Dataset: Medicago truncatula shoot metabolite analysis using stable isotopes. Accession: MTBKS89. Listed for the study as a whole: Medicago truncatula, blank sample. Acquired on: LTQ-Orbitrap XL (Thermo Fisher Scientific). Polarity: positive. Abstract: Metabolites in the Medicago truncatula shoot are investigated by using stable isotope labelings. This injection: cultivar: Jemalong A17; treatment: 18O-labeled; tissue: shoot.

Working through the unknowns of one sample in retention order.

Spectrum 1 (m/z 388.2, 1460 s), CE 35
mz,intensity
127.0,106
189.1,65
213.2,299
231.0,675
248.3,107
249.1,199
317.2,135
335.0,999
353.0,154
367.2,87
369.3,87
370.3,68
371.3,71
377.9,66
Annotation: Ion formula probably C17H26NO9+. This spectrum alone may not be enough to confirm it.

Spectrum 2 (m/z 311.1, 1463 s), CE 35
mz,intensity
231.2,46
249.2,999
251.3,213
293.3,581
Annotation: Ion formula probably C16H23O6+. This spectrum alone may not be enough to confirm it.

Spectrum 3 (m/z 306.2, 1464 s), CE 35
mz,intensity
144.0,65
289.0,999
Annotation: Ion formula probably C14H28NO6+. This spectrum alone may not be enough to confirm it.

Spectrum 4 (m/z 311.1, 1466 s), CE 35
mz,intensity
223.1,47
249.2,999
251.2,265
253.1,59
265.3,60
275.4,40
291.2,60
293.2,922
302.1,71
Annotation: Ion formula probably C16H23O6+. This spectrum alone may not be enough to confirm it.

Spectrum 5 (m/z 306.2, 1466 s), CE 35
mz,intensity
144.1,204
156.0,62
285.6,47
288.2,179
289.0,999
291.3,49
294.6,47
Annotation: Ion formula probably C14H28NO6+. This spectrum alone may not be enough to confirm it.

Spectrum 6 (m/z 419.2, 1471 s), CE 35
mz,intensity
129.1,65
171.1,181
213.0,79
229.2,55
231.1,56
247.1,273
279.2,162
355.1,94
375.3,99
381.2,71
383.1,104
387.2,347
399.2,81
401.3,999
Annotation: Ion formula probably C21H27N2O7+. This spectrum alone may not be enough to confirm it.

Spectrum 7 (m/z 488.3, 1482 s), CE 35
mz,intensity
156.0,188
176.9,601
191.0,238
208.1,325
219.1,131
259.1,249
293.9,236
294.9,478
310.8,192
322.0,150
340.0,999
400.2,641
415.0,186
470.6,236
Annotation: Ion formula probably C21H38N5O8+. This spectrum alone may not be enough to confirm it.

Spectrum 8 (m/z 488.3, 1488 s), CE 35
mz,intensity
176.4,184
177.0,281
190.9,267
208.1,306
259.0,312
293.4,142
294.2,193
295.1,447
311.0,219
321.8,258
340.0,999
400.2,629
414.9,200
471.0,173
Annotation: Ion formula probably C21H38N5O8+. This spectrum alone may not be enough to confirm it.

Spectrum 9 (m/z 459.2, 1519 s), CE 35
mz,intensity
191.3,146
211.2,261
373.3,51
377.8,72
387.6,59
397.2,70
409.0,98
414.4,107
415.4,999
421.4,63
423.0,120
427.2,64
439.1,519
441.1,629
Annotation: Ion formula probably C24H31N2O7+. This spectrum alone may not be enough to confirm it.

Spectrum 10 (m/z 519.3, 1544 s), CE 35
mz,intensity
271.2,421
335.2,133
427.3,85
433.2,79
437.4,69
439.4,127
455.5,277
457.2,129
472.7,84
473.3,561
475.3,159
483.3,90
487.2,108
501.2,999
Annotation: Ion formula probably C30H47O7+. This spectrum alone may not be enough to confirm it.

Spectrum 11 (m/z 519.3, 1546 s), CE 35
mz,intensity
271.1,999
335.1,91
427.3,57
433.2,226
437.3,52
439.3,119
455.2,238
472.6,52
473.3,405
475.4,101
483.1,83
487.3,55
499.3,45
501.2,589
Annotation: Ion formula probably C30H47O7+. This spectrum alone may not be enough to confirm it.

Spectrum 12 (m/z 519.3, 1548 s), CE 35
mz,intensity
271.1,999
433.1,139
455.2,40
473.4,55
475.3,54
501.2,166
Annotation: Ion formula probably C30H47O7+. This spectrum alone may not be enough to confirm it.

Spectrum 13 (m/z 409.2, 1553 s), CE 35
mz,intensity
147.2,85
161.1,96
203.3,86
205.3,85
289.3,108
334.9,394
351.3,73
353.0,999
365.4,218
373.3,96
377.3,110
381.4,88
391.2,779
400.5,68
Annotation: Ion formula probably C19H29N4O6+. This spectrum alone may not be enough to confirm it.

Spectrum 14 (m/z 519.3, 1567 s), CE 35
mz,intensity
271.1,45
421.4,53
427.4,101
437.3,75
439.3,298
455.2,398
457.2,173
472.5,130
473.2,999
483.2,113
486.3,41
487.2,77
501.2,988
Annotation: Ion formula probably C30H47O7+. This spectrum alone may not be enough to confirm it.

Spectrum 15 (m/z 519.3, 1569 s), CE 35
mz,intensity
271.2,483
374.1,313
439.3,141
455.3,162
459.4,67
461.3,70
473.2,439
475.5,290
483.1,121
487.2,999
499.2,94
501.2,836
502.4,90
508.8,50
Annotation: Ion formula probably C30H47O7+. This spectrum alone may not be enough to confirm it.
